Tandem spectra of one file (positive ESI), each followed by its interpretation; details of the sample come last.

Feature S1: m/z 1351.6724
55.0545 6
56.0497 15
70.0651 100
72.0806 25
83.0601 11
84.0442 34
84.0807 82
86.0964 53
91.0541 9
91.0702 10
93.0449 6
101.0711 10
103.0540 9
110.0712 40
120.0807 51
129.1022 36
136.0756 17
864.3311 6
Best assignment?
Low-mass fragments fit 136.0756 C8H10NO+, 129.1022 C6H13N2O+, 120.0807 C8H10N+, 110.0712 C5H8N3+, 103.0540 C8H7+, 101.0711 C4H9N2O+, 93.0449 C5H5N2+, 91.0541 C7H7+, 86.0964 C5H12N+, 84.0807 C5H10N+, 84.0442 C4H6NO+, 83.0601 C4H7N2+, 72.0806 C4H10N+, 70.0651 C4H8N+, 56.0497 C3H6N+, 55.0545 C4H7+. Commonly read as 136.0756 (tyrosine immonium), 120.0807 (phenylalanine immonium), 110.0712 (histidine immonium), though other structures fit. Retention time: 4.9 min.

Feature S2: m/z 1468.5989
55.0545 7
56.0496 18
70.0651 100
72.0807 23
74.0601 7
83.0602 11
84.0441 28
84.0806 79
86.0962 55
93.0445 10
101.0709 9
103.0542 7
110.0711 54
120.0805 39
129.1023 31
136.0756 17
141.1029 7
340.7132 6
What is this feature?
Low-mass fragments fit 136.0756 C8H10NO+, 129.1023 C6H13N2O+, 120.0805 C8H10N+, 110.0711 C5H8N3+, 103.0542 C8H7+, 101.0709 C4H9N2O+, 93.0445 C5H5N2+, 86.0962 C5H12N+, 84.0806 C5H10N+, 84.0441 C4H6NO+, 83.0602 C4H7N2+, 74.0601 C3H8NO+, 72.0807 C4H10N+, 70.0651 C4H8N+, 56.0496 C3H6N+, 55.0545 C4H7+. Commonly read as 136.0756 (tyrosine immonium), 120.0805 (phenylalanine immonium), 110.0711 (histidine immonium), though other structures fit. Retention time: 4.9 min.

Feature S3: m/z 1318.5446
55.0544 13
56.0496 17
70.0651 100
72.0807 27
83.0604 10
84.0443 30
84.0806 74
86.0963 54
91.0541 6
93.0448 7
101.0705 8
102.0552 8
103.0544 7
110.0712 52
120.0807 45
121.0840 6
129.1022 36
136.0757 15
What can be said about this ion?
Low-mass fragments fit 136.0757 C8H10NO+, 129.1022 C6H13N2O+, 120.0807 C8H10N+, 110.0712 C5H8N3+, 103.0544 C8H7+, 102.0552 C4H8NO2+, 101.0705 C4H9N2O+, 93.0448 C5H5N2+, 91.0541 C7H7+, 86.0963 C5H12N+, 84.0806 C5H10N+, 84.0443 C4H6NO+, 83.0604 C4H7N2+, 72.0807 C4H10N+, 70.0651 C4H8N+, 56.0496 C3H6N+, 55.0544 C4H7+. Commonly read as 136.0757 (tyrosine immonium), 120.0807 (phenylalanine immonium), 110.0712 (histidine immonium), though other structures fit. Retention time: 4.9 min.

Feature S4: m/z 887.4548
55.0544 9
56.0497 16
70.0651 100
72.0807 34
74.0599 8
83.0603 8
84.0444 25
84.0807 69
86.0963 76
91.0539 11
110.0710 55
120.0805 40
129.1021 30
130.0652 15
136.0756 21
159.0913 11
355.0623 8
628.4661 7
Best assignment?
Low-mass fragments fit 159.0913 C10H11N2+, 136.0756 C8H10NO+, 130.0652 C9H8N+, 129.1021 C6H13N2O+, 120.0805 C8H10N+, 110.0710 C5H8N3+, 91.0539 C7H7+, 86.0963 C5H12N+, 84.0807 C5H10N+, 84.0444 C4H6NO+, 83.0603 C4H7N2+, 74.0599 C3H8NO+, 72.0807 C4H10N+, 70.0651 C4H8N+, 56.0497 C3H6N+, 55.0544 C4H7+. Commonly read as 136.0756 (tyrosine immonium), 130.0652 (indole methylene), 120.0805 (phenylalanine immonium), though other structures fit. Retention time: 5.0 min.

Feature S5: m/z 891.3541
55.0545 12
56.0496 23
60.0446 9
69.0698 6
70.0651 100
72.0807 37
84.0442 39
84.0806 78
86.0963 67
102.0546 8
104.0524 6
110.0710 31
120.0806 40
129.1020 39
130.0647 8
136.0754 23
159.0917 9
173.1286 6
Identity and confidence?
Low-mass fragments fit 173.1286 C8H17N2O2+, 159.0917 C10H11N2+, 136.0754 C8H10NO+, 130.0647 C9H8N+, 129.1020 C6H13N2O+, 120.0806 C8H10N+, 110.0710 C5H8N3+, 102.0546 C4H8NO2+, 86.0963 C5H12N+, 84.0806 C5H10N+, 84.0442 C4H6NO+, 72.0807 C4H10N+, 70.0651 C4H8N+, 69.0698 C5H9+, 60.0446 C2H6NO+, 56.0496 C3H6N+, 55.0545 C4H7+. Commonly read as 136.0754 (tyrosine immonium), 120.0806 (phenylalanine immonium), 110.0710 (histidine immonium), though other structures fit. Retention time: 5.0 min.

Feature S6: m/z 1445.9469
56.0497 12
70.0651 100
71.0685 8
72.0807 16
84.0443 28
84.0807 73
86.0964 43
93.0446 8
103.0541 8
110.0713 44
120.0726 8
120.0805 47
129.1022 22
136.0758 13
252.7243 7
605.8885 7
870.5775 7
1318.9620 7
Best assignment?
Low-mass fragments fit 136.0758 C8H10NO+, 129.1022 C6H13N2O+, 120.0805 C8H10N+, 110.0713 C5H8N3+, 103.0541 C8H7+, 93.0446 C5H5N2+, 86.0964 C5H12N+, 84.0807 C5H10N+, 84.0443 C4H6NO+, 72.0807 C4H10N+, 70.0651 C4H8N+, 56.0497 C3H6N+. Commonly read as 120.0805 (phenylalanine immonium), 110.0713 (histidine immonium), 86.0964 (leucine or isoleucine immonium), though other structures fit. Retention time: 5.0 min.

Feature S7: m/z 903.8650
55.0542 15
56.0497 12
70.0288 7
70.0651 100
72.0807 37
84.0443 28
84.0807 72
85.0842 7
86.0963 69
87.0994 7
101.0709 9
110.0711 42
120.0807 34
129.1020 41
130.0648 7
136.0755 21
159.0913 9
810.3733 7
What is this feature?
Low-mass fragments fit 159.0913 C10H11N2+, 136.0755 C8H10NO+, 130.0648 C9H8N+, 129.1020 C6H13N2O+, 120.0807 C8H10N+, 110.0711 C5H8N3+, 101.0709 C4H9N2O+, 86.0963 C5H12N+, 84.0807 C5H10N+, 84.0443 C4H6NO+, 72.0807 C4H10N+, 70.0651 C4H8N+, 70.0288 C3H4NO+, 56.0497 C3H6N+, 55.0542 C4H7+. Commonly read as 136.0755 (tyrosine immonium), 120.0807 (phenylalanine immonium), 110.0711 (histidine immonium), though other structures fit. Retention time: 5.0 min.

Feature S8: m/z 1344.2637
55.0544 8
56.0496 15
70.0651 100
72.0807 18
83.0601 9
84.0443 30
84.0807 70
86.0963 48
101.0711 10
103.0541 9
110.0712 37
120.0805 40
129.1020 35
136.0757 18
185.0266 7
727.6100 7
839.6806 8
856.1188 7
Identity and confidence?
Low-mass fragments fit 136.0757 C8H10NO+, 129.1020 C6H13N2O+, 120.0805 C8H10N+, 110.0712 C5H8N3+, 103.0541 C8H7+, 101.0711 C4H9N2O+, 86.0963 C5H12N+, 84.0807 C5H10N+, 84.0443 C4H6NO+, 83.0601 C4H7N2+, 72.0807 C4H10N+, 70.0651 C4H8N+, 56.0496 C3H6N+, 55.0544 C4H7+. Commonly read as 136.0757 (tyrosine immonium), 120.0805 (phenylalanine immonium), 110.0712 (histidine immonium), though other structures fit. Retention time: 5.0 min.

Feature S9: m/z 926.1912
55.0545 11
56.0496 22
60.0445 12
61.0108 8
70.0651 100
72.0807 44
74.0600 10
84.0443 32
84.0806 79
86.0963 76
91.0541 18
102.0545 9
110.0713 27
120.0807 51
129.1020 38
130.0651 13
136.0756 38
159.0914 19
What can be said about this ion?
Low-mass fragments fit 159.0914 C10H11N2+, 136.0756 C8H10NO+, 130.0651 C9H8N+, 129.1020 C6H13N2O+, 120.0807 C8H10N+, 110.0713 C5H8N3+, 102.0545 C4H8NO2+, 91.0541 C7H7+, 86.0963 C5H12N+, 84.0806 C5H10N+, 84.0443 C4H6NO+, 74.0600 C3H8NO+, 72.0807 C4H10N+, 70.0651 C4H8N+, 60.0445 C2H6NO+, 56.0496 C3H6N+, 55.0545 C4H7+. Commonly read as 159.0914 (tryptophan immonium), 136.0756 (tyrosine immonium), 120.0807 (phenylalanine immonium), though other structures fit. Retention time: 5.0 min.

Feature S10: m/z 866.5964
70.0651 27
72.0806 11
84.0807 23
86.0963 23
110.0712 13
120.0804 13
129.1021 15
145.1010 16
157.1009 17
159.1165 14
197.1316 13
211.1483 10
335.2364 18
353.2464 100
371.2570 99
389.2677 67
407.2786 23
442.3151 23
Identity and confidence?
Ion formula probably C48H84NO12+. This ion alone may not settle the call. (p = 0.89). Retention time: 5.1 min.
Peaks: 442.3151 C24H44NO6+ | 407.2786 C24H39O5+ | 389.2677 C24H37O4+ | 371.2570 C24H35O3+ | 353.2464 C24H33O2+ | 335.2364 C24H31O+ | 211.1483 C16H19+ | 197.1316 C15H17+ | 159.1165 C12H15+ | 157.1009 C12H13+ | 145.1010 C11H13+ | 120.0804 C8H10N+ | 86.0963 C5H12N+ | 84.0807 C5H10N+ | 72.0806 C4H10N+ | 70.0651 C4H8N+

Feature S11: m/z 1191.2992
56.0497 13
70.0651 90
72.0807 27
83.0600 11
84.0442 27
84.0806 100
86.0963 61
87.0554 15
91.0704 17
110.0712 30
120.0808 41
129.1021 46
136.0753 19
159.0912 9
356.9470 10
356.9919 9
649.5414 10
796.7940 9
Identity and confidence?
Low-mass fragments fit 159.0912 C10H11N2+, 136.0753 C8H10NO+, 129.1021 C6H13N2O+, 120.0808 C8H10N+, 110.0712 C5H8N3+, 87.0554 C3H7N2O+, 86.0963 C5H12N+, 84.0806 C5H10N+, 84.0442 C4H6NO+, 83.0600 C4H7N2+, 72.0807 C4H10N+, 70.0651 C4H8N+, 56.0497 C3H6N+. Commonly read as 136.0753 (tyrosine immonium), 120.0808 (phenylalanine immonium), 110.0712 (histidine immonium), though other structures fit. Retention time: 5.1 min.

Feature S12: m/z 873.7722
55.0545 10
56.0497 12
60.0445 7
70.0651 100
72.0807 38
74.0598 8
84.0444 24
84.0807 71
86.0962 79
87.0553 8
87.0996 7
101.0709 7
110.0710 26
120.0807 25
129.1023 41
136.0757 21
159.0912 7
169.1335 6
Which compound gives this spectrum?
Low-mass fragments fit 169.1335 C9H17N2O+, 159.0912 C10H11N2+, 136.0757 C8H10NO+, 129.1023 C6H13N2O+, 120.0807 C8H10N+, 110.0710 C5H8N3+, 101.0709 C4H9N2O+, 87.0553 C3H7N2O+, 86.0962 C5H12N+, 84.0807 C5H10N+, 84.0444 C4H6NO+, 74.0598 C3H8NO+, 72.0807 C4H10N+, 70.0651 C4H8N+, 60.0445 C2H6NO+, 56.0497 C3H6N+, 55.0545 C4H7+. Commonly read as 136.0757 (tyrosine immonium), 120.0807 (phenylalanine immonium), 110.0710 (histidine immonium), though other structures fit. Retention time: 5.1 min.

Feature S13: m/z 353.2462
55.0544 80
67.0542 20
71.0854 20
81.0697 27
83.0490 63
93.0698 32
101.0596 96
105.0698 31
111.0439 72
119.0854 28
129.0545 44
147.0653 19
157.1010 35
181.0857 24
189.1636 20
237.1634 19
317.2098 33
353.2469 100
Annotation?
Ion C24H33O2+, likely [M+H-2H2O]+ of C24H36O4; structure open. This scan alone may not settle the call. (p = 0.78). Retention time: 5.1 min.
Peaks: 353.2469 C24H33O2+ precursor | 237.1634 C18H21+ (loss of C6H12O2) | 189.1636 C14H21+ (loss of C10H12O2) | 157.1010 C12H13+ (loss of C12H20O2) | 119.0854 C9H11+ | 111.0439 C6H7O2+ | 105.0698 C8H9+ | 101.0596 C5H9O2+ | 93.0698 C7H9+ | 83.0490 C5H7O+ | 81.0697 C6H9+ | 71.0854 C5H11+ | 67.0542 C5H7+ | 55.0544 C4H7+

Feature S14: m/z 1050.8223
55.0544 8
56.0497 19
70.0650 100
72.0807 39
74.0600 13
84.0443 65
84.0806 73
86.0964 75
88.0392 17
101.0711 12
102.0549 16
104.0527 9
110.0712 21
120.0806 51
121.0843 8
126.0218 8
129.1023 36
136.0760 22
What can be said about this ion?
Low-mass fragments fit 136.0760 C8H10NO+, 129.1023 C6H13N2O+, 120.0806 C8H10N+, 110.0712 C5H8N3+, 102.0549 C4H8NO2+, 101.0711 C4H9N2O+, 88.0392 C3H6NO2+, 86.0964 C5H12N+, 84.0806 C5H10N+, 84.0443 C4H6NO+, 74.0600 C3H8NO+, 72.0807 C4H10N+, 70.0650 C4H8N+, 56.0497 C3H6N+, 55.0544 C4H7+. Commonly read as 136.0760 (tyrosine immonium), 120.0806 (phenylalanine immonium), 110.0712 (histidine immonium), though other structures fit. Retention time: 5.2 min.

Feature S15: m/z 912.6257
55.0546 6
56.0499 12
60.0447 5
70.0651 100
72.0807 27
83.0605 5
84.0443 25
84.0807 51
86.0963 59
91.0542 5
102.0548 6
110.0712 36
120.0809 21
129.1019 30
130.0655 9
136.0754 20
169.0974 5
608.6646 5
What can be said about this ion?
Ion formula probably C52H86N3O10+. This ion alone may not settle the call. (p = 0.51). Retention time: 5.2 min.
Peaks: 169.0974 C8H13N2O2+ | 136.0754 C8H10NO+ | 130.0655 C9H8N+ | 129.1019 C6H13N2O+ | 120.0809 C8H10N+ | 110.0712 C5H8N3+ | 102.0548 C4H8NO2+ | 91.0542 C7H7+ | 86.0963 C5H12N+ | 84.0807 C5H10N+ | 84.0443 C4H6NO+ | 83.0605 C4H7N2+ | 72.0807 C4H10N+ | 70.0651 C4H8N+ | 60.0447 C2H6NO+ | 56.0499 C3H6N+ | 55.0546 C4H7+

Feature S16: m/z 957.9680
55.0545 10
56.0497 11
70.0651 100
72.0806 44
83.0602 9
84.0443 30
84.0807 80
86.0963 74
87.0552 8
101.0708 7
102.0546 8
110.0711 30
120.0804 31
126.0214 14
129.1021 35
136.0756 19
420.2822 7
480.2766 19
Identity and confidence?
Low-mass fragments fit 136.0756 C8H10NO+, 129.1021 C6H13N2O+, 120.0804 C8H10N+, 110.0711 C5H8N3+, 102.0546 C4H8NO2+, 101.0708 C4H9N2O+, 87.0552 C3H7N2O+, 86.0963 C5H12N+, 84.0807 C5H10N+, 84.0443 C4H6NO+, 83.0602 C4H7N2+, 72.0806 C4H10N+, 70.0651 C4H8N+, 56.0497 C3H6N+, 55.0545 C4H7+. Commonly read as 136.0756 (tyrosine immonium), 120.0804 (phenylalanine immonium), 110.0711 (histidine immonium), though other structures fit. Retention time: 5.2 min.

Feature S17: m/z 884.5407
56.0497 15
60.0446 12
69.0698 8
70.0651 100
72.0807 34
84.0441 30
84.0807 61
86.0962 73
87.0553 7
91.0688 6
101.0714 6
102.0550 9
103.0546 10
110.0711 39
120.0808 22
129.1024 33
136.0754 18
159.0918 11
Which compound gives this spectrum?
Low-mass fragments fit 159.0918 C10H11N2+, 136.0754 C8H10NO+, 129.1024 C6H13N2O+, 120.0808 C8H10N+, 110.0711 C5H8N3+, 103.0546 C8H7+, 102.0550 C4H8NO2+, 101.0714 C4H9N2O+, 87.0553 C3H7N2O+, 86.0962 C5H12N+, 84.0807 C5H10N+, 84.0441 C4H6NO+, 72.0807 C4H10N+, 70.0651 C4H8N+, 69.0698 C5H9+, 60.0446 C2H6NO+, 56.0497 C3H6N+. Commonly read as 136.0754 (tyrosine immonium), 120.0808 (phenylalanine immonium), 110.0711 (histidine immonium), though other structures fit. Retention time: 5.3 min.

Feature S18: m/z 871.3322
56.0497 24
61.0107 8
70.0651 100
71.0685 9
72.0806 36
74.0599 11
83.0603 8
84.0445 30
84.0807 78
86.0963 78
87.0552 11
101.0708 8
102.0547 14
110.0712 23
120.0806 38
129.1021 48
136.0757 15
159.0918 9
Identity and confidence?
Low-mass fragments fit 159.0918 C10H11N2+, 136.0757 C8H10NO+, 129.1021 C6H13N2O+, 120.0806 C8H10N+, 110.0712 C5H8N3+, 102.0547 C4H8NO2+, 101.0708 C4H9N2O+, 87.0552 C3H7N2O+, 86.0963 C5H12N+, 84.0807 C5H10N+, 84.0445 C4H6NO+, 83.0603 C4H7N2+, 74.0599 C3H8NO+, 72.0806 C4H10N+, 70.0651 C4H8N+, 56.0497 C3H6N+. Commonly read as 120.0806 (phenylalanine immonium), 110.0712 (histidine immonium), 86.0963 (leucine or isoleucine immonium), though other structures fit. Retention time: 5.3 min.

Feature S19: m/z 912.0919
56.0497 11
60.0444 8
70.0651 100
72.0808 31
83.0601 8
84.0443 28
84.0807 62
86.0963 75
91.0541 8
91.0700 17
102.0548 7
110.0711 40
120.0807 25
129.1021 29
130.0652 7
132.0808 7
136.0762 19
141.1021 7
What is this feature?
Low-mass fragments fit 141.1021 C7H13N2O+, 132.0808 C9H10N+, 130.0652 C9H8N+, 129.1021 C6H13N2O+, 120.0807 C8H10N+, 110.0711 C5H8N3+, 102.0548 C4H8NO2+, 91.0541 C7H7+, 86.0963 C5H12N+, 84.0807 C5H10N+, 84.0443 C4H6NO+, 83.0601 C4H7N2+, 72.0808 C4H10N+, 70.0651 C4H8N+, 60.0444 C2H6NO+, 56.0497 C3H6N+. Commonly read as 120.0807 (phenylalanine immonium), 110.0711 (histidine immonium), 86.0963 (leucine or isoleucine immonium), though other structures fit. Retention time: 5.3 min.

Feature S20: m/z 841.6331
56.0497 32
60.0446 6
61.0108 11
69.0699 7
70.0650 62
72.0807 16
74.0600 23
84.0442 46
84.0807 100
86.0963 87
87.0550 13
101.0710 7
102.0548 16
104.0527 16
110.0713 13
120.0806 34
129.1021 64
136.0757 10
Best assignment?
Low-mass fragments fit 136.0757 C8H10NO+, 129.1021 C6H13N2O+, 120.0806 C8H10N+, 110.0713 C5H8N3+, 102.0548 C4H8NO2+, 101.0710 C4H9N2O+, 87.0550 C3H7N2O+, 86.0963 C5H12N+, 84.0807 C5H10N+, 84.0442 C4H6NO+, 74.0600 C3H8NO+, 72.0807 C4H10N+, 70.0650 C4H8N+, 69.0699 C5H9+, 60.0446 C2H6NO+, 56.0497 C3H6N+. Commonly read as 120.0806 (phenylalanine immonium), 86.0963 (leucine or isoleucine immonium), 84.0807 (lysine or pipecolate immonium), though other structures fit. Retention time: 5.4 min.

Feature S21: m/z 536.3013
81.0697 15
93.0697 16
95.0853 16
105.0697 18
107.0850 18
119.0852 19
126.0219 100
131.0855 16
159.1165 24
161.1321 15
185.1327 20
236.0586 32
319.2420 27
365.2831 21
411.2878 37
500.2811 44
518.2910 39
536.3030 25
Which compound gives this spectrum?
Ion C27H47NNaO6S+, likely [M+Na]+ of C27H47NO6S; structure open. This ion alone may not settle the call. (p = 0.70). Retention time: 5.5 min.
Peaks: 536.3030 C27H47NNaO6S+ precursor | 518.2910 C27H45NNaO5S+ (loss of H2O) | 411.2878 C25H40NaO3+ (loss of C2H7NO3S) | 236.0586 C8H14NO5S+ | 185.1327 C14H17+ | 161.1321 C12H17+ | 159.1165 C12H15+ | 131.0855 C10H11+ | 126.0219 C2H8NO3S+ | 119.0852 C9H11+ | 107.0850 C8H11+ | 105.0697 C8H9+ | 95.0853 C7H11+ | 93.0697 C7H9+ | 81.0697 C6H9+

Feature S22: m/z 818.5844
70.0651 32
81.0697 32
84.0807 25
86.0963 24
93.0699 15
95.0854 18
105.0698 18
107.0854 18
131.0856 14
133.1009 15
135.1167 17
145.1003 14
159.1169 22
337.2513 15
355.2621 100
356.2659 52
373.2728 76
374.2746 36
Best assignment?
Low-mass fragments fit 159.1169 C12H15+, 135.1167 C10H15+, 133.1009 C10H13+, 131.0856 C10H11+, 107.0854 C8H11+, 105.0698 C8H9+, 95.0854 C7H11+, 93.0699 C7H9+, 86.0963 C5H12N+, 84.0807 C5H10N+, 81.0697 C6H9+, 70.0651 C4H8N+. Commonly read as 86.0963 (leucine or isoleucine immonium), 84.0807 (lysine or pipecolate immonium), 70.0651 (proline immonium), though other structures fit. Retention time: 5.5 min.

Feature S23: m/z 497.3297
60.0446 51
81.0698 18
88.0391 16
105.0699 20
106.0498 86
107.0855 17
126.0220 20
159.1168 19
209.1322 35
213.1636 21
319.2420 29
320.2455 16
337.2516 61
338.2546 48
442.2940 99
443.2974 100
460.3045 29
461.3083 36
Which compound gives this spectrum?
The ion is C27H46NO7+. Likely class: Steroids and steroid derivatives. The selected precursor is its M+1 isotope peak. (p = 0.93). Retention time: 5.5 min.

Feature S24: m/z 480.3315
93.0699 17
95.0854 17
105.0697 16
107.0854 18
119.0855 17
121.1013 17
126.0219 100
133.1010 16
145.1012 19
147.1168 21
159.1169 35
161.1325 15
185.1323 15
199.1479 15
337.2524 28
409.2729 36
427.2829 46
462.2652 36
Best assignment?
Ion formula probably C27H46NO6+. Likely class: Steroids and steroid derivatives. (p = 0.64). Retention time: 5.6 min.
Possible structures for C27H42O6 [M+NH4]+ (probability): CC(CCC(=O)OCC=C=O)C1CCC2C3C(O)CC4CC(O)CCC4(C)C3CC(O)C12C 0.07 | CC(CC(=O)OCC#CCO)C1CCC2C3C(O)CC4CC(O)CCC4(C)C3CC(O)C12C (in silico) 0.05 | C=CC(=O)OC(=O)CCC(C)C1CCC2C3C(O)CC4CC(O)CCC4(C)C3CC(O)C12C (in silico) 0.05 | something else 0.83
Peaks: 427.2829 C27H39O4+ (loss of 2 H2O + NH3) | 409.2729 C27H37O3+ (loss of H9NO3) | 337.2524 C24H33O+ (loss of C3H13NO5) | 199.1479 C15H19+ | 185.1323 C14H17+ | 161.1325 C12H17+ | 159.1169 C12H15+ | 147.1168 C11H15+ | 145.1012 C11H13+ | 133.1010 C10H13+ | 121.1013 C9H13+ | 119.0855 C9H11+ | 107.0854 C8H11+ | 105.0697 C8H9+ | 95.0854 C7H11+ | 93.0699 C7H9+

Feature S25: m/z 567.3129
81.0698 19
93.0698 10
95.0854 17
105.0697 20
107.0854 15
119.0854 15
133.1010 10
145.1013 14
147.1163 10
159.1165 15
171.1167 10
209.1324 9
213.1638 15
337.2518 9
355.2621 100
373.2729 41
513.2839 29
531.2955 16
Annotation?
Ion formula probably C30H47O10+. This ion alone may not settle the call. (p = 0.84). Retention time: 5.6 min.
Peaks: 531.2955 C30H43O8+ (loss of 2 H2O) | 513.2839 C30H41O7+ (loss of 3 H2O) | 373.2729 C24H37O3+ (loss of C6H10O7) | 355.2621 C24H35O2+ | 337.2518 C24H33O+ | 213.1638 C16H21+ | 209.1324 C16H17+ | 171.1167 C13H15+ | 159.1165 C12H15+ | 147.1163 C11H15+ | 145.1013 C11H13+ | 133.1010 C10H13+ | 119.0854 C9H11+ | 107.0854 C8H11+ | 105.0697 C8H9+ | 95.0854 C7H11+ | 93.0698 C7H9+ | 81.0698 C6H9+

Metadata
Sample origin: Mus musculus
Acquired on: Q Exactive
Extract: 70% methanol
Material: gallbladder
Dataset: BAAT knockout mouse metabolome
Repository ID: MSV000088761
